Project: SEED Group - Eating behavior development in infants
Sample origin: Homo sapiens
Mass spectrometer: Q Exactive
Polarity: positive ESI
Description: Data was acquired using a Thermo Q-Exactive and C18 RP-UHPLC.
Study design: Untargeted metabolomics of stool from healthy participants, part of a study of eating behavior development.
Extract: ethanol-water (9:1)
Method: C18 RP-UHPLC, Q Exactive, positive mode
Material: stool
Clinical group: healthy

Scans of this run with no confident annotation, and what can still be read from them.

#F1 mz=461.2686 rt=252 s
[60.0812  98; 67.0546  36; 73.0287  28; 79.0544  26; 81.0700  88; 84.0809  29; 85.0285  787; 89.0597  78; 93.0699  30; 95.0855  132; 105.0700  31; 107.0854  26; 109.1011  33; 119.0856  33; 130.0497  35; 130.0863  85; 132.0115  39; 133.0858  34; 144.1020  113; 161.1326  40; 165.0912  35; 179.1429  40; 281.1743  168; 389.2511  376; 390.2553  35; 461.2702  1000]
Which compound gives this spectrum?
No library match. No formula scored well. Small ions: 161.1326 C12H17+, 144.1020 C7H14NO2+, 130.0863 C6H12NO2+, 95.0855 C7H11+, 89.0597 C4H9O2+, 85.0285 C4H5O2+, 81.0700 C6H9+, 60.0812 C3H10N+. Commonly read as 85.0285 (the acylcarnitine marker), though other structures fit.

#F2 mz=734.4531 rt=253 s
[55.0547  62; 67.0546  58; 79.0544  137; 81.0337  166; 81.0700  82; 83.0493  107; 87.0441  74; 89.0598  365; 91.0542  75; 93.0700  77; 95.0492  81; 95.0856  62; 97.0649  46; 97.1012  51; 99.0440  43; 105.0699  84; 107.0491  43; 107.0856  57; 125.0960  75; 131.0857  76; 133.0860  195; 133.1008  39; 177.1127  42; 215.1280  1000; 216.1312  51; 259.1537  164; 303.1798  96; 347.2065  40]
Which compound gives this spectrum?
Tentative composition C33H68NO16+. Another ion of the same compound would help confirm this. Estimated probability 0.79.
Peak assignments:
- 303.1798 = C15H27O6+
- 259.1537 = C13H23O5+
- 215.1280 = C11H19O4+
- 177.1127 = C8H17O4+
- 131.0857 = C10H11+
- 125.0960 = C8H13O+
- 107.0856 = C8H11+
- 107.0491 = C7H7O+
- 105.0699 = C8H9+
- 99.0440 = C5H7O2+
- 97.1012 = C7H13+
- 97.0649 = C6H9O+
- 95.0856 = C7H11+
- 95.0492 = C6H7O+
- 93.0700 = C7H9+
- 91.0542 = C7H7+
- 89.0598 = C4H9O2+
- 87.0441 = C4H7O2+
- 83.0493 = C5H7O+
- 81.0700 = C6H9+
- 81.0337 = C5H5O+
- 79.0544 = C6H7+
- 67.0546 = C5H7+
- 55.0547 = C4H7+

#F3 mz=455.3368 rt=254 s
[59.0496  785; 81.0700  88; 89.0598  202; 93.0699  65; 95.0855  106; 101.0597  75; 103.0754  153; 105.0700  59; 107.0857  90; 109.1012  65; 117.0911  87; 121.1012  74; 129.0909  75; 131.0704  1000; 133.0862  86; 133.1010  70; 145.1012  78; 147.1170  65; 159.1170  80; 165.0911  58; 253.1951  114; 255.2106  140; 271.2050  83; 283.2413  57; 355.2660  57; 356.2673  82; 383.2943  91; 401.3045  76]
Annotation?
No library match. Formula candidates: C26H47O6+ 0.63. If right, neutral C26H46O6, [M+H]+. If C26H47O6+: fragment formulas: 401.3045 C26H41O3+, 383.2943 C26H39O2+, 165.0911 C10H13O2+, 159.1170 C12H15+, 147.1170 C11H15+, 145.1012 C11H13+, 131.0704 C6H11O3+, 129.0909 C7H13O2+, 121.1012 C9H13+, 117.0911 C6H13O2+, 109.1012 C8H13+, 107.0857 C8H11+, 105.0700 C8H9+, 103.0754 C5H11O2+, 101.0597 C5H9O2+, 95.0855 C7H11+, 93.0699 C7H9+, 81.0700 C6H9+, 59.0496 C3H7O+.

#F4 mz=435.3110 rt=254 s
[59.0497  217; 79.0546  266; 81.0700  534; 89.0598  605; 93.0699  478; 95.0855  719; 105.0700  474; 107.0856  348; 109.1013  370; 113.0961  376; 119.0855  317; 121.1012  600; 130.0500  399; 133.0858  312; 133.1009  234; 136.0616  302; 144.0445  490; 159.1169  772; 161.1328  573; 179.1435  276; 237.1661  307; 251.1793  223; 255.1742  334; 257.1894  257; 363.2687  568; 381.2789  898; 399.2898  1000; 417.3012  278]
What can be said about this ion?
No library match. No formula scored well. Precursor loses H2O to 417.3012, 2 H2O to 399.2898, 3 H2O to 381.2789. Small ions: 161.1328 C12H17+, 159.1169 C12H15+, 130.0500 C5H8NO3+, 121.1012 C9H13+, 119.0855 C9H11+, 113.0961 C7H13O+, 109.1013 C8H13+, 107.0856 C8H11+, 105.0700 C8H9+, 95.0855 C7H11+, 93.0699 C7H9+, 89.0598 C4H9O2+, 81.0700 C6H9+, 79.0546 C6H7+, 59.0497 C3H7O+. Commonly read as 89.0598 (polyethylene glycol unit), though other structures fit.

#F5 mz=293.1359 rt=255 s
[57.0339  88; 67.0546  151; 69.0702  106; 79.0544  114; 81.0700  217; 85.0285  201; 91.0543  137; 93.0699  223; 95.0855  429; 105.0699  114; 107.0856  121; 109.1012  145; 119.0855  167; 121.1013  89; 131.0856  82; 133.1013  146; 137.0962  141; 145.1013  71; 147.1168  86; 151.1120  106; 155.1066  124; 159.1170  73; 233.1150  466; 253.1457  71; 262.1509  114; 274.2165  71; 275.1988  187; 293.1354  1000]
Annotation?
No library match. No formula scored well. Precursor loses C2H4O2 to 233.1150. Small ions: 155.1066 C9H15O2+, 151.1120 C10H15O+, 147.1168 C11H15+, 137.0962 C9H13O+, 131.0856 C10H11+, 121.1013 C9H13+, 119.0855 C9H11+, 109.1012 C8H13+, 107.0856 C8H11+, 105.0699 C8H9+, 95.0855 C7H11+, 93.0699 C7H9+, 91.0543 C7H7+, 85.0285 C4H5O2+, 81.0700 C6H9+, 79.0544 C6H7+, 69.0702 C5H9+, 67.0546 C5H7+, 57.0339 C3H5O+. Commonly read as 91.0543 (benzyl or tropylium), though other structures fit.

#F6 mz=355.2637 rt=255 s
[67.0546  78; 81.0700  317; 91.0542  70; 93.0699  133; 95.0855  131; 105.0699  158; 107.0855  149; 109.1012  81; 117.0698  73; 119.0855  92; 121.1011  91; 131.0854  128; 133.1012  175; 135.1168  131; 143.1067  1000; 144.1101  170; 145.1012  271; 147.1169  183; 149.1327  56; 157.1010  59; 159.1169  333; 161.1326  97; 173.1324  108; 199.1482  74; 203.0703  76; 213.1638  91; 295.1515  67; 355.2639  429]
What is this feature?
Tentative composition C24H35O2+. Estimated probability 0.80.
Peak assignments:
- 355.2639 = C24H35O2+ (precursor)
- 213.1638 = C16H21+
- 199.1482 = C15H19+
- 173.1324 = C13H17+
- 161.1326 = C12H17+
- 159.1169 = C12H15+
- 157.1010 = C12H13+
- 149.1327 = C11H17+
- 147.1169 = C11H15+
- 145.1012 = C11H13+
- 143.1067 = C8H15O2+
- 135.1168 = C10H15+
- 131.0854 = C10H11+
- 121.1011 = C9H13+
- 119.0855 = C9H11+
- 117.0698 = C9H9+
- 109.1012 = C8H13+
- 107.0855 = C8H11+
- 105.0699 = C8H9+
- 95.0855 = C7H11+
- 93.0699 = C7H9+
- 91.0542 = C7H7+
- 81.0700 = C6H9+
- 67.0546 = C5H7+

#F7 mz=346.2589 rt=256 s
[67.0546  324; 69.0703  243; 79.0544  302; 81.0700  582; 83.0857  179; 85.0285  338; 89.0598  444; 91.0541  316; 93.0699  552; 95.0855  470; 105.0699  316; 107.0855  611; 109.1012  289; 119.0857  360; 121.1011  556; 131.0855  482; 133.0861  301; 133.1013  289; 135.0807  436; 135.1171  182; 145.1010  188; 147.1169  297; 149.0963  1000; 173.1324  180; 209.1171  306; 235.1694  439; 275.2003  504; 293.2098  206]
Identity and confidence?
Tentative composition C18H36NO5+. Estimated probability 0.55.
Peak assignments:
- 293.2098 = C18H29O3+
- 275.2003 = C18H27O2+
- 235.1694 = C15H23O2+
- 173.1324 = C13H17+
- 149.0963 = C10H13O+
- 147.1169 = C11H15+
- 145.1010 = C11H13+
- 135.1171 = C10H15+
- 135.0807 = C9H11O+
- 131.0855 = C10H11+
- 121.1011 = C9H13+
- 119.0857 = C9H11+
- 109.1012 = C8H13+
- 107.0855 = C8H11+
- 105.0699 = C8H9+
- 95.0855 = C7H11+
- 93.0699 = C7H9+
- 91.0541 = C7H7+
- 85.0285 = C4H5O2+
- 83.0857 = C6H11+
- 81.0700 = C6H9+
- 79.0544 = C6H7+
- 69.0703 = C5H9+
- 67.0546 = C5H7+

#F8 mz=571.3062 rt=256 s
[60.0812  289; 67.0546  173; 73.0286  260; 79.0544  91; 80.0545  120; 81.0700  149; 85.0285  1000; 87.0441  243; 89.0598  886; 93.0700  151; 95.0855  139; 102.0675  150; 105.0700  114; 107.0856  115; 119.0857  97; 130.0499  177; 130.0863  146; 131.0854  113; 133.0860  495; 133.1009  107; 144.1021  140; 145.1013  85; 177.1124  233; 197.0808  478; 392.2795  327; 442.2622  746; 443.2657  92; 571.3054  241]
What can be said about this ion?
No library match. No formula scored well. Precursor loses C5H7NO3 to 442.2622. Small ions: 145.1013 C11H13+, 144.1021 C7H14NO2+, 131.0854 C10H11+, 130.0863 C6H12NO2+, 130.0499 C5H8NO3+, 119.0857 C9H11+, 107.0856 C8H11+, 105.0700 C8H9+, 95.0855 C7H11+, 93.0700 C7H9+, 89.0598 C4H9O2+, 87.0441 C4H7O2+, 85.0285 C4H5O2+, 81.0700 C6H9+, 79.0544 C6H7+, 73.0286 C3H5O2+, 67.0546 C5H7+, 60.0812 C3H10N+. Commonly read as 89.0598 (polyethylene glycol unit), 85.0285 (the acylcarnitine marker), though other structures fit.

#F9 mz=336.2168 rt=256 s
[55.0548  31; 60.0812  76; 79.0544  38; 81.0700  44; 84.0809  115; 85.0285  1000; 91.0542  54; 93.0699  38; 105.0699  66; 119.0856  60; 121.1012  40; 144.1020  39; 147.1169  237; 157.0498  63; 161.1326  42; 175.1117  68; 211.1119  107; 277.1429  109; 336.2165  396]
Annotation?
A weak lead: CAR 12:4, C19H29NO4, [M+H]+. Estimated probability 0.64.
Peak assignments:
- 336.2165 = C19H30NO4+ (precursor)
- 277.1429 = C16H21O4+
- 175.1117 = C12H15O+
- 161.1326 = C12H17+
- 157.0498 = C7H9O4+
- 147.1169 = C11H15+
- 121.1012 = C9H13+
- 119.0856 = C9H11+
- 105.0699 = C8H9+
- 91.0542 = C7H7+
- 85.0285 = C4H5O2+
- 84.0809 = C5H10N+
- 81.0700 = C6H9+
- 60.0812 = C3H10N+

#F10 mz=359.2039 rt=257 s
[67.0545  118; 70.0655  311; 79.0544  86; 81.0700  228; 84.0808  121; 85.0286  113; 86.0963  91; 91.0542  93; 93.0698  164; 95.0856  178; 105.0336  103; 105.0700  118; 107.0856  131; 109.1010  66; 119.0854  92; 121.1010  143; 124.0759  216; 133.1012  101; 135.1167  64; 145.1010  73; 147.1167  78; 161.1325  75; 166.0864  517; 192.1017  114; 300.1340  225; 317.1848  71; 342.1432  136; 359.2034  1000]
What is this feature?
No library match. No formula scored well. Small ions: 161.1325 C12H17+, 147.1167 C11H15+, 145.1010 C11H13+, 135.1167 C10H15+, 124.0759 C7H10NO+, 121.1010 C9H13+, 119.0854 C9H11+, 109.1010 C8H13+, 107.0856 C8H11+, 105.0700 C8H9+, 95.0856 C7H11+, 93.0698 C7H9+, 91.0542 C7H7+, 86.0963 C5H12N+, 85.0286 C4H5O2+, 84.0808 C5H10N+, 81.0700 C6H9+, 79.0544 C6H7+, 70.0655 C4H8N+, 67.0545 C5H7+. Commonly read as 91.0542 (benzyl or tropylium), 86.0963 (leucine or isoleucine immonium), 84.0808 (lysine or pipecolate immonium), though other structures fit.

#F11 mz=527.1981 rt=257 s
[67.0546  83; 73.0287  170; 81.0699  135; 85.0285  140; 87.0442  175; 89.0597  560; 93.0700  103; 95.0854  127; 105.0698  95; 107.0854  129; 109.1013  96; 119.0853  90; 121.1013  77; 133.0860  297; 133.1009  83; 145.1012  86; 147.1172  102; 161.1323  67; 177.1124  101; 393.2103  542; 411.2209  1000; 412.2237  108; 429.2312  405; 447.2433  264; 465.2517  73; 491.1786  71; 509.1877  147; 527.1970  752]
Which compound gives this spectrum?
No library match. Formula candidates: C23H35N4O6S2+ 0.12. Precursor loses H2O to 509.1877, SO3 to 447.2433. Small ions: 161.1323 C12H17+, 147.1172 C11H15+, 145.1012 C11H13+, 121.1013 C9H13+, 119.0853 C9H11+, 109.1013 C8H13+, 107.0854 C8H11+, 105.0698 C8H9+, 95.0854 C7H11+, 93.0700 C7H9+, 89.0597 C4H9O2+, 87.0442 C4H7O2+, 85.0285 C4H5O2+, 81.0699 C6H9+, 73.0287 C3H5O2+, 67.0546 C5H7+. Commonly read as 89.0597 (polyethylene glycol unit), though other structures fit.

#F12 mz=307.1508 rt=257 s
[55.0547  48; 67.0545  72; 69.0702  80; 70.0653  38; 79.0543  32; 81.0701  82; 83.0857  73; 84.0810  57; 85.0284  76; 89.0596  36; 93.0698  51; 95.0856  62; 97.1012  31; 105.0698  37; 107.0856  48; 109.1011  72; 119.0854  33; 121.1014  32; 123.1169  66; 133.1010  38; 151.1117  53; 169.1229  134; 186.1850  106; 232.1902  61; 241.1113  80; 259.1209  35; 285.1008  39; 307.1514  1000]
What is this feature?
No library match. Formula candidates: C13H27N2O2S2+ 0.28. Small ions: 169.1229 C10H17O2+, 151.1117 C10H15O+, 123.1169 C9H15+, 121.1014 C9H13+, 119.0854 C9H11+, 109.1011 C8H13+, 107.0856 C8H11+, 105.0698 C8H9+, 97.1012 C7H13+, 95.0856 C7H11+, 93.0698 C7H9+, 89.0596 C4H9O2+, 85.0284 C4H5O2+, 84.0810 C5H10N+, 83.0857 C6H11+, 81.0701 C6H9+, 79.0543 C6H7+, 70.0653 C4H8N+, 69.0702 C5H9+, 67.0545 C5H7+, 55.0547 C4H7+. Commonly read as 89.0596 (polyethylene glycol unit), 84.0810 (lysine or pipecolate immonium), 70.0653 (proline immonium), though other structures fit.

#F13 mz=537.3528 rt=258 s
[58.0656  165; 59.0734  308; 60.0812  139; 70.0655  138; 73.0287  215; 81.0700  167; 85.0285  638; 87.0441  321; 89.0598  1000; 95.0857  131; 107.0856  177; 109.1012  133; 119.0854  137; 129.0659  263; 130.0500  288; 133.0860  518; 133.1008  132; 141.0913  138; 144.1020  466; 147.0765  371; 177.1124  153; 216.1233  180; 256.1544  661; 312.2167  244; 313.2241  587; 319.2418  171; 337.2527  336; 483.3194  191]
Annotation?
Tentative composition C29H49N2O7+. Estimated probability 0.57.
Peak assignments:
- 312.2167 = C17H30NO4+
- 256.1544 = C13H22NO4+
- 216.1233 = C10H18NO4+
- 147.0765 = C5H11N2O3+
- 144.1020 = C7H14NO2+
- 141.0913 = C8H13O2+
- 130.0500 = C5H8NO3+
- 129.0659 = C5H9N2O2+
- 119.0854 = C9H11+
- 109.1012 = C8H13+
- 107.0856 = C8H11+
- 95.0857 = C7H11+
- 87.0441 = C4H7O2+
- 85.0285 = C4H5O2+
- 81.0700 = C6H9+
- 73.0287 = C3H5O2+
- 70.0655 = C4H8N+
- 60.0812 = C3H10N+
- 58.0656 = C3H8N+

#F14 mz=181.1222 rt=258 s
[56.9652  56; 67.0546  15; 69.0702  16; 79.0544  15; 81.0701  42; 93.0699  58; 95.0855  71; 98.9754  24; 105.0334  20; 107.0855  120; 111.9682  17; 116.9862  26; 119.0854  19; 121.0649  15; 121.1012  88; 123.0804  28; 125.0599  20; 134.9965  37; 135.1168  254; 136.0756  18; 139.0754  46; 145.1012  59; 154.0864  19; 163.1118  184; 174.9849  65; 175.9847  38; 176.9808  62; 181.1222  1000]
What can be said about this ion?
Likely Dihydroactinidiolide, CC1(C)CCCC2(C)OC(=O)C=C12 (C11H16O2, [M+H]+). Estimated probability 0.80.
Peak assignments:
- 181.1222 = C11H17O2+ (precursor)
- 163.1118 = C11H15O+
- 145.1012 = C11H13+
- 139.0754 = C8H11O2+
- 135.1168 = C10H15+
- 125.0599 = C7H9O2+
- 123.0804 = C8H11O+
- 121.1012 = C9H13+
- 121.0649 = C8H9O+
- 119.0854 = C9H11+
- 107.0855 = C8H11+
- 95.0855 = C7H11+
- 93.0699 = C7H9+
- 81.0701 = C6H9+
- 79.0544 = C6H7+
- 69.0702 = C5H9+
- 67.0546 = C5H7+
Ranked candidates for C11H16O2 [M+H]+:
- 0.80 Dihydroactinidiolide, CC1(C)CCCC2(C)OC(=O)C=C12
- 0.20 something else

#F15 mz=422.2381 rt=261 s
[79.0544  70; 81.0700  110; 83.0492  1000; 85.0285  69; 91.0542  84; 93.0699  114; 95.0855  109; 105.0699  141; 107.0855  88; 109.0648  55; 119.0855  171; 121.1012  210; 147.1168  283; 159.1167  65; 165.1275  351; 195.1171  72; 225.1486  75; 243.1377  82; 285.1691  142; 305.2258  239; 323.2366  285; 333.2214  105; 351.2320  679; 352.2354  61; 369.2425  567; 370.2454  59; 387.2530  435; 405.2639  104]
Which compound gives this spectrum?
Likely formula C19H32O9 ([M+NH4]+, ion C19H36NO9+). Estimated probability 0.81.
Peak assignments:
- 285.1691 = C15H25O5+
- 243.1377 = C16H19O2+
- 225.1486 = C13H21O3+
- 195.1171 = C15H15+
- 165.1275 = C11H17O+
- 159.1167 = C12H15+
- 147.1168 = C11H15+
- 121.1012 = C9H13+
- 119.0855 = C9H11+
- 109.0648 = C7H9O+
- 107.0855 = C8H11+
- 105.0699 = C8H9+
- 95.0855 = C7H11+
- 93.0699 = C7H9+
- 91.0542 = C7H7+
- 85.0285 = C4H5O2+
- 83.0492 = C5H7O+
- 81.0700 = C6H9+
- 79.0544 = C6H7+

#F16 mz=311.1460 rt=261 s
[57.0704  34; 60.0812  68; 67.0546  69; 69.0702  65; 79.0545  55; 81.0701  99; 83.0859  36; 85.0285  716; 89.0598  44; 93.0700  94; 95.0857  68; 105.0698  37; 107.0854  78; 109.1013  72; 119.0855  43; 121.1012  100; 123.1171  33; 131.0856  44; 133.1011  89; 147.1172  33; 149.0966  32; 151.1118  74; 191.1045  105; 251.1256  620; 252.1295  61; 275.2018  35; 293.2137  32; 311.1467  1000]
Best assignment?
Likely formula C14H24O6 ([M+Na]+, ion C14H24NaO6+). Estimated probability 0.80.
Peak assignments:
- 311.1467 = C14H24NaO6+ (precursor)
- 251.1256 = C12H20NaO4+
- 191.1045 = C10H16NaO2+
- 151.1118 = C10H15O+
- 149.0966 = C10H13O+
- 147.1172 = C11H15+
- 131.0856 = C10H11+
- 123.1171 = C9H15+
- 121.1012 = C9H13+
- 119.0855 = C9H11+
- 109.1013 = C8H13+
- 107.0854 = C8H11+
- 105.0698 = C8H9+
- 95.0857 = C7H11+
- 93.0700 = C7H9+
- 89.0598 = C4H9O2+
- 85.0285 = C4H5O2+
- 83.0859 = C6H11+
- 81.0701 = C6H9+
- 79.0545 = C6H7+
- 69.0702 = C5H9+
- 67.0546 = C5H7+
- 57.0704 = C4H9+

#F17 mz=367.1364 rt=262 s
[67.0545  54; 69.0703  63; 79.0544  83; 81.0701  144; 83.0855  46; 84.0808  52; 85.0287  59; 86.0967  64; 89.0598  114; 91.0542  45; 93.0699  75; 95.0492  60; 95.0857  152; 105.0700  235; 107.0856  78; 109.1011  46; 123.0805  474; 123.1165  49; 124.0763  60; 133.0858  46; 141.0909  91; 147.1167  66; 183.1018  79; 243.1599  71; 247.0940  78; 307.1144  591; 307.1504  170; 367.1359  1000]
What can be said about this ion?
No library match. No formula scored well. Precursor loses C2H4O2 to 307.1144. Small ions: 147.1167 C11H15+, 141.0909 C8H13O2+, 124.0763 C7H10NO+, 123.1165 C9H15+, 123.0805 C8H11O+, 109.1011 C8H13+, 107.0856 C8H11+, 105.0700 C8H9+, 95.0857 C7H11+, 95.0492 C6H7O+, 93.0699 C7H9+, 91.0542 C7H7+, 89.0598 C4H9O2+, 86.0967 C5H12N+, 85.0287 C4H5O2+, 84.0808 C5H10N+, 83.0855 C6H11+, 81.0701 C6H9+, 79.0544 C6H7+, 69.0703 C5H9+, 67.0545 C5H7+. Commonly read as 89.0598 (polyethylene glycol unit), though other structures fit.

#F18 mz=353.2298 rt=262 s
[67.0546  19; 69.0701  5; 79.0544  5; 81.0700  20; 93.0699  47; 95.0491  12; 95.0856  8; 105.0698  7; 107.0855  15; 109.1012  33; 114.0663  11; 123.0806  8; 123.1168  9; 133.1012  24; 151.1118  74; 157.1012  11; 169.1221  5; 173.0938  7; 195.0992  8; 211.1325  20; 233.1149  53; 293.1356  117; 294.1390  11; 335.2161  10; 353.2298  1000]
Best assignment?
Likely formula C18H34O5 ([M+Na]+, ion C18H34NaO5+). Estimated probability 0.75.
Peak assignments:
- 353.2298 = C18H34NaO5+ (precursor)
- 211.1325 = C12H19O3+
- 195.0992 = C9H16NaO3+
- 169.1221 = C10H17O2+
- 157.1012 = C12H13+
- 151.1118 = C10H15O+
- 123.1168 = C9H15+
- 123.0806 = C8H11O+
- 109.1012 = C8H13+
- 107.0855 = C8H11+
- 105.0698 = C8H9+
- 95.0856 = C7H11+
- 95.0491 = C6H7O+
- 93.0699 = C7H9+
- 81.0700 = C6H9+
- 79.0544 = C6H7+
- 69.0701 = C5H9+
- 67.0546 = C5H7+

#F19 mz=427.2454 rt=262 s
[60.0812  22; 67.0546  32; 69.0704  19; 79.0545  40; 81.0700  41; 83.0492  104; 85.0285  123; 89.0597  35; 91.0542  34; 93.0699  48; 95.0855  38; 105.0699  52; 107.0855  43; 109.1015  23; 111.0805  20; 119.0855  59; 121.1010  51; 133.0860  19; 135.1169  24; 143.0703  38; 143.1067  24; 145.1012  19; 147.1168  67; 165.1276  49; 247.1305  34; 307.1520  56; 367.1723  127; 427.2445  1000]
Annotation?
Likely formula C24H36O5 ([M+Na]+, ion C24H36NaO5+). Another ion of the same compound would help confirm this. Estimated probability 0.83.
Peak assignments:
- 427.2445 = C24H36NaO5+ (precursor)
- 307.1520 = C15H24NaO5+
- 247.1305 = C13H20NaO3+
- 165.1276 = C11H17O+
- 147.1168 = C11H15+
- 145.1012 = C11H13+
- 143.1067 = C8H15O2+
- 143.0703 = C7H11O3+
- 135.1169 = C10H15+
- 121.1010 = C9H13+
- 119.0855 = C9H11+
- 111.0805 = C7H11O+
- 109.1015 = C8H13+
- 107.0855 = C8H11+
- 105.0699 = C8H9+
- 95.0855 = C7H11+
- 93.0699 = C7H9+
- 91.0542 = C7H7+
- 85.0285 = C4H5O2+
- 83.0492 = C5H7O+
- 81.0700 = C6H9+
- 79.0545 = C6H7+
- 69.0704 = C5H9+
- 67.0546 = C5H7+
